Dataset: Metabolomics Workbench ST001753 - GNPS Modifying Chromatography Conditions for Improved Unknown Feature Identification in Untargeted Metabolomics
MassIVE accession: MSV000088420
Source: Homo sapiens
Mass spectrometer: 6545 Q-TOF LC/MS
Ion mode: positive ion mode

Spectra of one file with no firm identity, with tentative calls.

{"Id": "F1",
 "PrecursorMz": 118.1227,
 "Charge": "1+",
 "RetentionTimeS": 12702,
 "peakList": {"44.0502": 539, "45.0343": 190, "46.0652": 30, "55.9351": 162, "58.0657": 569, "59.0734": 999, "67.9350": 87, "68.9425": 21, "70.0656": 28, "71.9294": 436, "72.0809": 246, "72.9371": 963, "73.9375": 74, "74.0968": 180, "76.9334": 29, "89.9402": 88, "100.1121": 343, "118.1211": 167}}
Losses from the precursor: H2O to 100.1121, C2H6O to 72.0809. Fragment formulas: 58.0657 C3H8N+, 44.0502 C2H6N+. [M+H]+ of C6H15NO, probably N,N-Diethylethanolamine, CCN(CC)CCO. Class: Organonitrogen compounds. Estimated probability 0.84.
Chance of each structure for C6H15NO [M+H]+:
- N,N-Diethylethanolamine, CCN(CC)CCO: 84%
- other: 16%

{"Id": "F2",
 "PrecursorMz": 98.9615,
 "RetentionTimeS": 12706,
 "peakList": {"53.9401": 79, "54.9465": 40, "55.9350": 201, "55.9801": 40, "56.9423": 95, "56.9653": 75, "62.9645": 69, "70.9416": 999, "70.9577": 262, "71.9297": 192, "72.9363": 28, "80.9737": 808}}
Likely inorganic or metal-containing ion. Estimated probability 0.80.

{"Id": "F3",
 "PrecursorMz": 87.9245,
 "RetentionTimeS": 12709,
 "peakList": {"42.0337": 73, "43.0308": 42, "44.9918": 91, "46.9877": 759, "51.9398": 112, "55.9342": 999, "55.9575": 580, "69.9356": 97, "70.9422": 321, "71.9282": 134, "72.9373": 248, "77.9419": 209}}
Likely inorganic or metal-containing ion. Estimated probability 0.80.

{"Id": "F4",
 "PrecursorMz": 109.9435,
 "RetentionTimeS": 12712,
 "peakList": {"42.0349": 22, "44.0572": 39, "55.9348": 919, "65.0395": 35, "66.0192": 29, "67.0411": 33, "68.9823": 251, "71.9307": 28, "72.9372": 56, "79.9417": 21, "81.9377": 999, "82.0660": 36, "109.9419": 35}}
Likely inorganic or metal-containing ion. Estimated probability 0.80.

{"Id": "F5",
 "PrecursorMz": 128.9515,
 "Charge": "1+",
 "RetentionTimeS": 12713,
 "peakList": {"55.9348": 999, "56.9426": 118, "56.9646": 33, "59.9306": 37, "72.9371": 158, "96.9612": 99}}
Likely inorganic or metal-containing ion. Estimated probability 0.80.

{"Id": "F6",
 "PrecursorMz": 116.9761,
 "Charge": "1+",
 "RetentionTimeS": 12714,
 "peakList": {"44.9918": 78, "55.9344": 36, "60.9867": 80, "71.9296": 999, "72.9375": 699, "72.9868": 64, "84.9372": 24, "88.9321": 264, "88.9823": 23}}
Likely inorganic or metal-containing ion. Estimated probability 0.80.

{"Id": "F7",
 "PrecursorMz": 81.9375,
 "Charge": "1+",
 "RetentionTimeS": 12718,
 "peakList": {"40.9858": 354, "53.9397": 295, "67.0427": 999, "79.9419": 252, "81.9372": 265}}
Likely inorganic or metal-containing ion. Estimated probability 0.65.

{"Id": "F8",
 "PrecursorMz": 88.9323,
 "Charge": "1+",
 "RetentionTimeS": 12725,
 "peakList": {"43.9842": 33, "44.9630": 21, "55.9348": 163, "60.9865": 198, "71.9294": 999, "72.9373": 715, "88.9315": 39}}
Likely inorganic or metal-containing ion. Estimated probability 0.80.

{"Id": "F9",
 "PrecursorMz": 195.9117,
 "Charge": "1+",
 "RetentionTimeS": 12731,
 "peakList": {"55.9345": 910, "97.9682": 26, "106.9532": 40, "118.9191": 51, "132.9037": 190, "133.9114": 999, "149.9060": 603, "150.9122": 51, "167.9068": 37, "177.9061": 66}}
Likely inorganic or metal-containing ion. Estimated probability 0.80.

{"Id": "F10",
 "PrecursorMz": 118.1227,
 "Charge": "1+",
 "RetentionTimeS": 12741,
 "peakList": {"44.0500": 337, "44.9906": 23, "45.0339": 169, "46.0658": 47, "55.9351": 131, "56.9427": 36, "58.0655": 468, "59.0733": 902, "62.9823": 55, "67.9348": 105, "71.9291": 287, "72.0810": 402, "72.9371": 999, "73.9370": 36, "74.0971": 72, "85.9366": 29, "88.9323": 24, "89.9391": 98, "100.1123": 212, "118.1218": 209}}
Losses from the precursor: H2O to 100.1123, C2H6O to 72.0810. Main product ions: 100.1123 C6H14N+, 72.0810 C4H10N+, 58.0655 C3H8N+, 44.0500 C2H6N+. Composition C6H16NO+; not identified further. Estimated probability 1.00.

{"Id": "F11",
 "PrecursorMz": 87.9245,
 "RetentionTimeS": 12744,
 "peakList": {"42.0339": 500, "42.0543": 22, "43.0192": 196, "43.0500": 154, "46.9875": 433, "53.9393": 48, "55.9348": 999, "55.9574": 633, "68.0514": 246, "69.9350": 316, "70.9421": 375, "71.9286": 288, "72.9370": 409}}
Likely inorganic or metal-containing ion. Estimated probability 0.80.

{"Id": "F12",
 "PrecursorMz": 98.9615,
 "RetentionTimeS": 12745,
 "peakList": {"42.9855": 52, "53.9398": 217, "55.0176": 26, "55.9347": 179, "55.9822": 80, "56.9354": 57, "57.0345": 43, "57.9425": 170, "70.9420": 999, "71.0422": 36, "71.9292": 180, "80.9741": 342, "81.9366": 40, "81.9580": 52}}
Likely inorganic or metal-containing ion. Estimated probability 0.80.

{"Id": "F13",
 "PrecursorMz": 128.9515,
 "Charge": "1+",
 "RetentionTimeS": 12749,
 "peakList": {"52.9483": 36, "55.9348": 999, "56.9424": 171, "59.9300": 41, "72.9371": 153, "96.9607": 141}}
Likely inorganic or metal-containing ion. Estimated probability 0.80.

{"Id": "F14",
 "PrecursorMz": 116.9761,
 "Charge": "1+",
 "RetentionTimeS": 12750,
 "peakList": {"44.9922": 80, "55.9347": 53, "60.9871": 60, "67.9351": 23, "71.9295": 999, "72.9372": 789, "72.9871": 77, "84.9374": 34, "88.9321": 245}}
Likely inorganic or metal-containing ion. Estimated probability 0.80.

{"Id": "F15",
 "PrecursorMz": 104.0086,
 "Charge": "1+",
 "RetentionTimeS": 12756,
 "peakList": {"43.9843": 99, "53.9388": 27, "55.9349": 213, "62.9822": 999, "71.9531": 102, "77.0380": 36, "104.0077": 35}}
Likely inorganic or metal-containing ion. Estimated probability 0.80.

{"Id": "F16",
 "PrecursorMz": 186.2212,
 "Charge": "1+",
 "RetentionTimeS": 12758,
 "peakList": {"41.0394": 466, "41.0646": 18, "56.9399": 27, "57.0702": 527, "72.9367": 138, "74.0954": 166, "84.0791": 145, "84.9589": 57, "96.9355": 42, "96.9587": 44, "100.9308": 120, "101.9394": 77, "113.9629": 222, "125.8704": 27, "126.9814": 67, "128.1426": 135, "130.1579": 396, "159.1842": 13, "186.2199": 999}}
Losses from the precursor: C4H8 to 130.1579. Composition C12H28N+; not identified further. Class: Organonitrogen compounds. A better scan would help confirm this. Estimated probability 0.90.
